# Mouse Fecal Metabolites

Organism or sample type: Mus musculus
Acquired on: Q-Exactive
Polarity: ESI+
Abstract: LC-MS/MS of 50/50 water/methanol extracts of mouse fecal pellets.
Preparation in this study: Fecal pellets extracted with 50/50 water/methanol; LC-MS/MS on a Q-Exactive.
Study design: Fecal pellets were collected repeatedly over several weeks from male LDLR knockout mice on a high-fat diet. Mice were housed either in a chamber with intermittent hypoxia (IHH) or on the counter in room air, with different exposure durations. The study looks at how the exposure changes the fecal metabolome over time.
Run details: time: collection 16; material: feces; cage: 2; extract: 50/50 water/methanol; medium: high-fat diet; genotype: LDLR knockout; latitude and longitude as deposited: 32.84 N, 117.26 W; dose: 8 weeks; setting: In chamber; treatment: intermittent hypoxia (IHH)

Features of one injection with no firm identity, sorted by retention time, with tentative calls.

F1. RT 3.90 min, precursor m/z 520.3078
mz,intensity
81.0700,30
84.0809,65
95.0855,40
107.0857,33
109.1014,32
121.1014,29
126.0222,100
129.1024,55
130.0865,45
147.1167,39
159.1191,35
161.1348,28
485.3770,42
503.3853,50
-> Tentative composition C25H46NO10+. The call may need more than this one scan.
Assigned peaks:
  m/z 81.0700 C6H9+
  m/z 84.0809 C5H10N+
  m/z 95.0855 C7H11+
  m/z 107.0857 C8H11+
  m/z 109.1014 C8H13+
  m/z 121.1014 C9H13+
  m/z 130.0865 C6H12NO2+
  m/z 147.1167 C11H15+

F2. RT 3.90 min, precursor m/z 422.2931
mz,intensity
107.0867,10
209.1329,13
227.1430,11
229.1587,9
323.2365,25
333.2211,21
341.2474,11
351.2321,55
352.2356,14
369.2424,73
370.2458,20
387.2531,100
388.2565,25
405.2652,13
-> Tentatively 3a-7,12-diketo-cholanic-acid, CC(CCC(=O)O)C1CCC2C3C(=O)CC4CC(O)CCC4(C)C3CC(=O)C12C or a related isomer (C24H36O5, [M+NH4]+).
Assigned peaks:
  m/z 107.0867 C8H11+
  m/z 209.1329 C16H17+
  m/z 227.1430 C16H19O+
  m/z 229.1587 C16H21O+
  m/z 323.2365 C23H31O+ (loss of CH9NO4)
  m/z 333.2211 C24H29O+ (loss of H11NO4)
  m/z 341.2474 C23H33O2+ (loss of CH7NO3)
  m/z 351.2321 C24H31O2+ (loss of H9NO3)
  m/z 369.2424 C24H33O3+ (loss of 2 H2O + NH3)
  m/z 387.2531 C24H35O4+ (loss of H2O + NH3)
  m/z 405.2652 C24H37O5+ (loss of NH3)
Candidates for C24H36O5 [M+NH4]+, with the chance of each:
  3a-7,12-diketo-cholanic-acid, CC(CCC(=O)O)C1CCC2C3C(=O)CC4CC(O)CCC4(C)C3CC(=O)C12C, p=34%
  3alpha-Hydroxy-1,7-dioxo-5beta-cholan-24-oic Acid, CC(CCC(=O)O)C1CCC2C3C(=O)CC4CC(O)CC(=O)C4(C)C3CCC12C, p=5%
  CC(CCC(=O)O)C1CCC2C3CC(=O)C4CC(=O)CCC4(C)C3CC(O)C12C, p=3%
  none of these, p=58%

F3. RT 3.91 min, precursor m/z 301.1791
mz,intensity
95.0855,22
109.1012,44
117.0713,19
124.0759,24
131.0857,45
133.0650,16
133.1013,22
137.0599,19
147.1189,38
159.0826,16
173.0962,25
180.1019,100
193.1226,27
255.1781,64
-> Tentative composition C19H25O3+. Another ion of the same compound would help confirm this.

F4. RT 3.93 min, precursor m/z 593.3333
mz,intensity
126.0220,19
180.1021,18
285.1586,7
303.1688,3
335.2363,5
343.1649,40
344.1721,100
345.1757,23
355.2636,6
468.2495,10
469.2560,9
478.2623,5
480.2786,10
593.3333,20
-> Tentatively Urobilinogen, CCC1=C(C)C(Cc2[nH]c(Cc3[nH]c(CC4NC(=O)C(C)=C4CC)c(C)c3CCC(=O)O)c(CCC(=O)O)c2C)NC1=O (C33H44N4O6, [M+H]+).
Assigned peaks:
  m/z 180.1021 C10H14NO2+
  m/z 285.1586 C17H21N2O2+
  m/z 335.2363 C24H31O+
  m/z 343.1649 C19H23N2O4+
  m/z 344.1721 C19H24N2O4+•
  m/z 355.2636 C24H35O2+
  m/z 468.2495 C26H34N3O5+
  m/z 469.2560 C28H37O6+
  m/z 593.3333 precursor
Candidates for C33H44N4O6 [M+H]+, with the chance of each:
  Urobilinogen, CCC1=C(C)C(Cc2[nH]c(Cc3[nH]c(CC4NC(=O)C(C)=C4CC)c(C)c3CCC(=O)O)c(CCC(=O)O)c2C)NC1=O, p=53%
  CCC=C(C)C(CC1=NC(=Cc2[nH]c(CC3NC(=O)C(C)=C3CC)c(C)c2CCC(=O)O)C(CCC(=O)O)=C1C)NC=O, p=8%
  CCC1=C(C)C(Cc2[nH]c(Cc3[nH]c(CC4NC(=O)C(CC)=C4C)c(C)c3CCC(=O)O)c(CCC(=O)O)c2C)NC1=O, p=4%
  none of these, p=35%

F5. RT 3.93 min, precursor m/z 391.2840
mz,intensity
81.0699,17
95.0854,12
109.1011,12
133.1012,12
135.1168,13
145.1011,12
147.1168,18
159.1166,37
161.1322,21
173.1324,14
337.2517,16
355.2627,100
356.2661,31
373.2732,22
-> [M+H-H2O]+ of C24H40O5; probably cholic acid, CC(CCC(=O)O)C1CCC2C3C(O)CC4CC(O)CCC4(C)C3CC(O)C12C or a near isomer.
Assigned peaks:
  m/z 81.0699 C6H9+
  m/z 95.0854 C7H11+
  m/z 109.1011 C8H13+
  m/z 133.1012 C10H13+
  m/z 135.1168 C10H15+
  m/z 145.1011 C11H13+
  m/z 147.1168 C11H15+
  m/z 159.1166 C12H15+
  m/z 161.1322 C12H17+
  m/z 173.1324 C13H17+
  m/z 337.2517 C24H33O+ (loss of 3 H2O)
  m/z 355.2627 C24H35O2+ (loss of 2 H2O)
  m/z 373.2732 C24H37O3+ (loss of H2O)
Candidates, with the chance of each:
  cholic acid, CC(CCC(=O)O)C1CCC2C3C(O)CC4CC(O)CCC4(C)C3CC(O)C12C as [M+H-H2O]+, p=35%
  CC(CCC(=O)O)C1CCC2C3CCC4CC(O)CCC4(C)C34OC4CC12C as [M+H]+, p=4%
  3beta-Hydroxy-11-oxo-5beta-cholan-24-oic Acid, CC(CCC(=O)O)C1CCC2C3CCC4CC(O)CCC4(C)C3C(=O)CC12C as [M+H]+, p=4%
  CC(CCC(=O)O)C1CCC2C3C(O)CC4CC(O)CCC4(C)C3C(O)CC12C as [M+H-H2O]+, p=4%
  3alpha,12alpha,15alpha-Trihydroxy-5beta-cholan-24-oic Acid, CC(CCC(=O)O)C1CC(O)C2C3CCC4CC(O)CCC4(C)C3CC(O)C12C as [M+H-H2O]+, p=4%
  none of these, p=49%

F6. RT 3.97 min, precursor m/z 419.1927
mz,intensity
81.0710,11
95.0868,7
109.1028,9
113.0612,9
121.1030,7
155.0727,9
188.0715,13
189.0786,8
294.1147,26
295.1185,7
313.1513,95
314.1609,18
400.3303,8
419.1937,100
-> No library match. No formula scored well. By mass alone: 95.0868 C7H11+, 81.0710 C6H9+.

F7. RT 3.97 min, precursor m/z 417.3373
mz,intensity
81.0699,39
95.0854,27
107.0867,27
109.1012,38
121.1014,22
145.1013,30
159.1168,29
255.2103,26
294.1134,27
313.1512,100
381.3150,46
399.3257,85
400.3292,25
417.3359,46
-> The ion is C27H45O3+.
Assigned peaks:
  m/z 81.0699 C6H9+
  m/z 95.0854 C7H11+
  m/z 107.0867 C8H11+
  m/z 109.1012 C8H13+
  m/z 121.1014 C9H13+
  m/z 145.1013 C11H13+
  m/z 159.1168 C12H15+
  m/z 255.2103 C19H27+
  m/z 381.3150 C27H41O+ (loss of 2 H2O)
  m/z 399.3257 C27H43O2+ (loss of H2O)
  m/z 417.3359 precursor
Candidates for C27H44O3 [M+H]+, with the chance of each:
  Secalciferol, C=C1CCC(O)CC1=CC=C1CCCC2(C)C1CCC2C(C)CCC(O)C(C)(C)O, p=20%
  C=C1CCC(O)CC1=CC=C1CCCC2(C)C1CCC2C(C)CCCC(C)(O)CO, p=8%
  Calcitriol, C=C1C(=CC=C2CCCC3(C)C2CCC3C(C)CCCC(C)(C)O)CC(O)CC1O, p=5%
  none of these, p=67%

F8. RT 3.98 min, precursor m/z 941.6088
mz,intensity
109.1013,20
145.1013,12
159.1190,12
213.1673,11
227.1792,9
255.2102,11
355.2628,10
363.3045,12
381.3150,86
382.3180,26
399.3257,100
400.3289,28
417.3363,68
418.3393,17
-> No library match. No formula scored well. By mass alone: 145.1013 C11H13+, 109.1013 C8H13+.

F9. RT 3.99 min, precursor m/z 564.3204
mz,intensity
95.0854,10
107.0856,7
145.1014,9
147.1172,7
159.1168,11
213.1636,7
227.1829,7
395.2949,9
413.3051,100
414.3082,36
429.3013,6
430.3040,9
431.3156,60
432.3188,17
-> Likely formula C27H46O9S ([M+NH4]+, ion C27H50NO9S+).

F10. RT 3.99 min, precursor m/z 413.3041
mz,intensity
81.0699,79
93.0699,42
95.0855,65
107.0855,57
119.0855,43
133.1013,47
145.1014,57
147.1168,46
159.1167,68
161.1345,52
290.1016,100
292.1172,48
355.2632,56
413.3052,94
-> Tentative composition C27H41O3+.
Assigned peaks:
  m/z 81.0699 C6H9+
  m/z 93.0699 C7H9+
  m/z 95.0855 C7H11+
  m/z 107.0855 C8H11+
  m/z 119.0855 C9H11+
  m/z 133.1013 C10H13+
  m/z 145.1014 C11H13+
  m/z 147.1168 C11H15+
  m/z 159.1167 C12H15+
  m/z 355.2632 C24H35O2+ (loss of C3H6O)
  m/z 413.3052 precursor
Candidates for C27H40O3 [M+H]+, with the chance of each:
  Calcipotriol, C=C1C(=CC=C2CCCC3(C)C2CCC3C(C)C=CC(O)C2CC2)CC(O)CC1O, p=10%
  none of these, p=90%

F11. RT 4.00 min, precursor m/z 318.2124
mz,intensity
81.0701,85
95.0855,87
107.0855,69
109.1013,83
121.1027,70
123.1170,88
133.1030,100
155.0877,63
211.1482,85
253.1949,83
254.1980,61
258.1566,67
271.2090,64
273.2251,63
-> Tentative composition C20H29O3+. What was isolated is the M+1 isotope of that ion.

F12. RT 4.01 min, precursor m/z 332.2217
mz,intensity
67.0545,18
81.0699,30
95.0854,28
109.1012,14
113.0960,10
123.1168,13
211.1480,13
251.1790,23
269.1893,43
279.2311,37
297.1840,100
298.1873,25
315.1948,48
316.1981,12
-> Likely formula C20H26O3 ([M+NH4]+, ion C20H30NO3+).
Assigned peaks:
  m/z 67.0545 C5H7+
  m/z 81.0699 C6H9+
  m/z 95.0854 C7H11+
  m/z 109.1012 C8H13+
  m/z 113.0960 C7H13O+
  m/z 123.1168 C9H15+
  m/z 211.1480 C16H19+
  m/z 251.1790 C19H23+ (loss of CH7NO3)
  m/z 269.1893 C19H25O+ (loss of CH5NO2)
  m/z 297.1840 C20H25O2+ (loss of H2O + NH3)
  m/z 315.1948 C20H27O3+ (loss of NH3)

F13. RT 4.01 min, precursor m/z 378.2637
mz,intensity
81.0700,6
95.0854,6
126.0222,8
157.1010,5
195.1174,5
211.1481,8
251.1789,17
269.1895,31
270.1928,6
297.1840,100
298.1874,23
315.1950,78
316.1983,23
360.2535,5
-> Likely formula C22H32O4 ([M+NH4]+, ion C22H36NO4+).
Assigned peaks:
  m/z 81.0700 C6H9+
  m/z 95.0854 C7H11+
  m/z 157.1010 C12H13+
  m/z 195.1174 C15H15+
  m/z 251.1789 C19H23+
  m/z 269.1895 C19H25O+
  m/z 297.1840 C20H25O2+ (loss of C2H11NO2)
  m/z 315.1950 C20H27O3+ (loss of C2H9NO)
  m/z 360.2535 C22H34NO3+ (loss of H2O)

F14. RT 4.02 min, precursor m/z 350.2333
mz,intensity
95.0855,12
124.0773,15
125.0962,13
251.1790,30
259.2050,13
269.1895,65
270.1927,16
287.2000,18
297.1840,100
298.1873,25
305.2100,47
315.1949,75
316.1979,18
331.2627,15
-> Likely formula C20H28O4 ([M+NH4]+, ion C20H32NO4+). A better scan would help confirm this.
Assigned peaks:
  m/z 95.0855 C7H11+
  m/z 125.0962 C8H13O+
  m/z 251.1790 C19H23+ (loss of CH9NO4)
  m/z 259.2050 C18H27O+ (loss of C2H5NO3)
  m/z 269.1895 C19H25O+ (loss of CH7NO3)
  m/z 287.2000 C19H27O2+ (loss of CH5NO2)
  m/z 297.1840 C20H25O2+ (loss of 2 H2O + NH3)
  m/z 305.2100 C19H29O3+ (loss of CH3NO)
  m/z 315.1949 C20H27O3+ (loss of H2O + NH3)
Candidates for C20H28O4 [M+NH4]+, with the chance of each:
  CC(C)(O)c1ccc2c(c1)C(O)CC1C(C)(C(=O)O)CCCC21C, p=4%
  C=C1C(O)CCC2(CO)CCC34C(=O)OC(CC3C)C3CC1C2C34, p=3%
  7beta,12alpha-Dihydroxykaurenolide, C=C1CC23CC1C(O)CC2C1(C)CCCC2(C)C(=O)OC(C21)C3O, p=3%
  none of these, p=90%

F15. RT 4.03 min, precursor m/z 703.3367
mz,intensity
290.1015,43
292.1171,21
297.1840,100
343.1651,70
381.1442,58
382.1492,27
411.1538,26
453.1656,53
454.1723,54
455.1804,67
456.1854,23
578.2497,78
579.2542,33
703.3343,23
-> Likely formula C38H46N4O9 ([M+H]+, ion C38H47N4O9+).
Assigned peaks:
  m/z 290.1015 C15H16NO5+
  m/z 292.1171 C15H18NO5+
  m/z 297.1840 C20H25O2+
  m/z 343.1651 C19H23N2O4+
  m/z 381.1442 C21H21N2O5+
  m/z 453.1656 C24H25N2O7+
  m/z 703.3343 precursor

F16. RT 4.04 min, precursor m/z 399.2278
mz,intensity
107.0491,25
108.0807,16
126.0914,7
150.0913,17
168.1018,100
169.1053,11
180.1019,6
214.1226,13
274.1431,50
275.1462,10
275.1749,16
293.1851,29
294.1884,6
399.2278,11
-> Likely formula C23H30N2O4 ([M+H]+, ion C23H31N2O4+).
Assigned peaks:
  m/z 107.0491 C7H7O+
  m/z 108.0807 C7H10N+
  m/z 126.0914 C7H12NO+
  m/z 150.0913 C9H12NO+
  m/z 168.1018 C9H14NO2+
  m/z 180.1019 C10H14NO2+
  m/z 214.1226 C14H16NO+
  m/z 274.1431 C16H20NO3+
  m/z 275.1749 C16H23N2O2+
  m/z 293.1851 C16H25N2O3+
  m/z 399.2278 precursor

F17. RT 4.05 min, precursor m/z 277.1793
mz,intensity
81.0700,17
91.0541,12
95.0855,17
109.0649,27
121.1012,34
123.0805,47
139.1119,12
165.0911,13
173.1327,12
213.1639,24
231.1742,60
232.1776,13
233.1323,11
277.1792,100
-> Tentatively 13-Keto-8(14)-Podocarpen-18-oic acid, CC1(C(=O)O)CCCC2(C)C3CCC(=O)C=C3CCC12 (C17H24O3, [M+H]+).
Assigned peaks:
  m/z 81.0700 C6H9+
  m/z 91.0541 C7H7+
  m/z 95.0855 C7H11+
  m/z 109.0649 C7H9O+
  m/z 121.1012 C9H13+
  m/z 123.0805 C8H11O+
  m/z 139.1119 C9H15O+
  m/z 165.0911 C10H13O2+
  m/z 173.1327 C13H17+
  m/z 213.1639 C16H21+ (loss of CH2O2 + H2O)
  m/z 231.1742 C16H23O+ (loss of CH2O2)
  m/z 277.1792 precursor
Candidates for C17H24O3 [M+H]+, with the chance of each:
  13-Keto-8(14)-Podocarpen-18-oic acid, CC1(C(=O)O)CCCC2(C)C3CCC(=O)C=C3CCC12, p=61%
  none of these, p=39%

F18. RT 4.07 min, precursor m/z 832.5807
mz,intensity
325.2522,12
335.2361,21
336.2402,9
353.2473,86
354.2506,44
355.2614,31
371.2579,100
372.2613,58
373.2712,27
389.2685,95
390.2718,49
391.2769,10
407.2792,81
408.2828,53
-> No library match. No formula scored well.

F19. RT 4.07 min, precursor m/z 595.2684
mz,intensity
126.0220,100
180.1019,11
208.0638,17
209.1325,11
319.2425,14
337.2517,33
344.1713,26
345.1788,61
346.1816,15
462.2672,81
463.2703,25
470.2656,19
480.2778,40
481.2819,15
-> Tentative composition C26H47N2O9S2+. Another ion of the same compound would help confirm this.
Assigned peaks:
  m/z 126.0220 C2H8NO3S+
  m/z 180.1019 C10H14NO2+
  m/z 208.0638 C7H14NO4S+
  m/z 462.2672 C22H40NO9+
  m/z 480.2778 C23H46NO5S2+

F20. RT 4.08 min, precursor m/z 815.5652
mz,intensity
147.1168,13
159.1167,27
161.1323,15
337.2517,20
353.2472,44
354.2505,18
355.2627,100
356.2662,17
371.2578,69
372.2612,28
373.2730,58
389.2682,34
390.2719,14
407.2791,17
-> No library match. No formula scored well. By mass alone: 161.1323 C12H17+, 159.1167 C12H15+, 147.1168 C11H15+.

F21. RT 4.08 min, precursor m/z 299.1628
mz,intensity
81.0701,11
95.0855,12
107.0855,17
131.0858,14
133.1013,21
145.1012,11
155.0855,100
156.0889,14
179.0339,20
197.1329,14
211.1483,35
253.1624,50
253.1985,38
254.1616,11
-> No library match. No formula scored well. By mass alone: 155.0855 C12H11+, 145.1012 C11H13+, 133.1013 C10H13+, 131.0858 C10H11+, 107.0855 C8H11+, 95.0855 C7H11+, 81.0701 C6H9+.

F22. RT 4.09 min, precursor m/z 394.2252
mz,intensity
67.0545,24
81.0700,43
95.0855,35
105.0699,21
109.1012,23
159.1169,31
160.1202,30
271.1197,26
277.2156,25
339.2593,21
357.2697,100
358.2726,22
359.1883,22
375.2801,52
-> Likely formula C18H32O6S ([M+NH4]+, ion C18H36NO6S+). A better scan would help confirm this.
Assigned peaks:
  m/z 67.0545 C5H7+
  m/z 81.0700 C6H9+
  m/z 95.0855 C7H11+
  m/z 105.0699 C8H9+
  m/z 109.1012 C8H13+
  m/z 159.1169 C12H15+
  m/z 271.1197 C10H23O6S+
  m/z 359.1883 C18H31O5S+ (loss of H2O + NH3)

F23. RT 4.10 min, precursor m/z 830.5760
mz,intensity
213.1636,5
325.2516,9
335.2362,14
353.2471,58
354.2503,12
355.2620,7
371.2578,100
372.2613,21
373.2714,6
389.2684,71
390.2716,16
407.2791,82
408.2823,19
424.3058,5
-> [2M+NH4]+ of C24H38O5; probably 3-Dehydrocholic acid, CC(CCC(=O)O)C1CCC2C3C(O)CC4CC(=O)CCC4(C)C3CC(O)C12C or a near isomer. Another ion of the same compound would help confirm this.
Assigned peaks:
  m/z 213.1636 C16H21+
  m/z 325.2516 C23H33O+
  m/z 335.2362 C24H31O+
  m/z 353.2471 C24H33O2+
  m/z 355.2620 C24H35O2+
  m/z 371.2578 C24H35O3+
  m/z 373.2714 C24H37O3+
  m/z 389.2684 C24H37O4+
  m/z 407.2791 C24H39O5+
  m/z 424.3058 C24H42NO5+

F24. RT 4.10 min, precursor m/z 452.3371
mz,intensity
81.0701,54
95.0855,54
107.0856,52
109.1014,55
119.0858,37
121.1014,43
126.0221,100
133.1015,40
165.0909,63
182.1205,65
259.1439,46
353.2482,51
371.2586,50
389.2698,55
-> Tentative composition C26H46NO5+.
Assigned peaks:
  m/z 81.0701 C6H9+
  m/z 95.0855 C7H11+
  m/z 107.0856 C8H11+
  m/z 109.1014 C8H13+
  m/z 119.0858 C9H11+
  m/z 121.1014 C9H13+
  m/z 133.1015 C10H13+
  m/z 165.0909 C10H13O2+
  m/z 353.2482 C24H33O2+ (loss of C2H13NO3)
  m/z 371.2586 C24H35O3+ (loss of C2H11NO2)
  m/z 389.2698 C24H37O4+ (loss of C2H9NO)

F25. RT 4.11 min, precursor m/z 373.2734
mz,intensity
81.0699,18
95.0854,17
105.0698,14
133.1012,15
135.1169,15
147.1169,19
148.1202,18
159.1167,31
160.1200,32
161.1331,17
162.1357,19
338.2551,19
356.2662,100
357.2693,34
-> Tentative composition C24H37O3+. Much of the strong signal is not assigned to this ion.

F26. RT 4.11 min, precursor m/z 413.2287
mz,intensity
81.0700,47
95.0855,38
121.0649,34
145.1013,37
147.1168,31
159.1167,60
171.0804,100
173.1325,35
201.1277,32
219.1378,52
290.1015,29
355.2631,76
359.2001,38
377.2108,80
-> Tentative composition C25H33O5+.
Assigned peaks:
  m/z 81.0700 C6H9+
  m/z 95.0855 C7H11+
  m/z 121.0649 C8H9O+
  m/z 145.1013 C11H13+
  m/z 147.1168 C11H15+
  m/z 159.1167 C12H15+
  m/z 171.0804 C12H11O+
  m/z 173.1325 C13H17+
  m/z 201.1277 C14H17O+
  m/z 219.1378 C14H19O2+
  m/z 359.2001 C25H27O2+ (loss of 3 H2O)
  m/z 377.2108 C25H29O3+ (loss of 2 H2O)

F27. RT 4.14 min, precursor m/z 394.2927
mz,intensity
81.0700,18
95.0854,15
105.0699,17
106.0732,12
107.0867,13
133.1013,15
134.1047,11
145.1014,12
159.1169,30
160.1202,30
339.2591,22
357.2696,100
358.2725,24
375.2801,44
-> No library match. No formula scored well. By mass alone: 159.1169 C12H15+, 145.1014 C11H13+, 133.1013 C10H13+, 107.0867 C8H11+, 105.0699 C8H9+, 95.0854 C7H11+, 81.0700 C6H9+.

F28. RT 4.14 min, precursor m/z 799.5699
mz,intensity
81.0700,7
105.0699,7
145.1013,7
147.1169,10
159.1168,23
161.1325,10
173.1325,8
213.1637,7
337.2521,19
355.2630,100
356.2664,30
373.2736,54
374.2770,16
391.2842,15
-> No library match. No formula scored well. By mass alone: 173.1325 C13H17+, 161.1325 C12H17+, 159.1168 C12H15+, 147.1169 C11H15+, 145.1013 C11H13+, 105.0699 C8H9+, 81.0700 C6H9+.

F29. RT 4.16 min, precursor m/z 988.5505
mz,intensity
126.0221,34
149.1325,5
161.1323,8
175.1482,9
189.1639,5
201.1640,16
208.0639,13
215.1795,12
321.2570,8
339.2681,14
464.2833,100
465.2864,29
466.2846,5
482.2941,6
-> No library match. No formula scored well. By mass alone: 161.1323 C12H17+, 149.1325 C11H17+.
